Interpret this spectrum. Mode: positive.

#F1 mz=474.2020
strong (>30%): 357.160 [C23H21N2O2+] 474.202 [C27H28N3O5+ precursor]
medium (5-30%): 274.086 [C18H12NO2+] 288.102 [C19H14NO2+] 289.097 [C18H13N2O2+] 315.112 [C20H15N2O2+] 361.118 [C21H17N2O4+]
weak (<5%): 234.091 [C16H12NO+] 301.097 [C19H13N2O2+] 403.165
Result: Ion formula probably C27H28N3O5+. Retention time: 7.0 min.

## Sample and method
Source given for the study: environmental samples
Instrument: Q Exactive
Preparation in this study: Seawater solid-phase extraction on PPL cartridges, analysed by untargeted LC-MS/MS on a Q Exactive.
Material: coastal sea water DOM
Extract: PPL solid-phase extraction
Project: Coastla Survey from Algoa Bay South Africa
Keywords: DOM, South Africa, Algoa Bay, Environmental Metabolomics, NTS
